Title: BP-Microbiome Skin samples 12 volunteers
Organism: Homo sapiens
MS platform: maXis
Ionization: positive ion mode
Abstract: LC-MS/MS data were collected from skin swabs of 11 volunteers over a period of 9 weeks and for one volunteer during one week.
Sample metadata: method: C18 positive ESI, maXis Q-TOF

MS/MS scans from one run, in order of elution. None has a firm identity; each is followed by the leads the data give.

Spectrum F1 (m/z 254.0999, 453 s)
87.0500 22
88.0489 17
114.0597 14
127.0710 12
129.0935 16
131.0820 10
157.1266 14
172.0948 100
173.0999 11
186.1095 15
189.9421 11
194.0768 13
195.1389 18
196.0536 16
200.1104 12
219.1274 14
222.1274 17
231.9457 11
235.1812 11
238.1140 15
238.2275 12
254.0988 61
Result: Best ion formula, uncertain: C10H17NNaO5+. This scan alone may not settle the call.

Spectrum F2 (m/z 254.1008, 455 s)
87.0453 21 C4H7O2+
133.0673 6
133.0880 16
172.0953 67
172.7992 6
184.8884 11
186.1095 11
195.0750 16
199.0124 13
239.1519 11
254.1004 100 precursor
Result: Tentatively 2-[acetyl(2-acetyloxyethyl)amino]ethyl acetate, CC(=O)OCCN(CCOC(C)=O)C(C)=O (C10H17NO5, [M+Na]+). (p = 0.60).
Structure candidates for C10H17NO5 [M+Na]+, most likely first: 2-[acetyl(2-acetyloxyethyl)amino]ethyl acetate, CC(=O)OCCN(CCOC(C)=O)C(C)=O 0.60 | other 0.40

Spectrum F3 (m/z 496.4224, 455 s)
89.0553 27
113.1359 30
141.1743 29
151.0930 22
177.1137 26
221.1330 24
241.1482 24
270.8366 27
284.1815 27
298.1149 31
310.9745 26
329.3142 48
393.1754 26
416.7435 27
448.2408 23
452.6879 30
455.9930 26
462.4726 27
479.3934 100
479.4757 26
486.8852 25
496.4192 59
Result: Best ion formula, uncertain: C26H58NO7+. This scan alone may not settle the call. Much of the strong signal is not assigned to this ion.
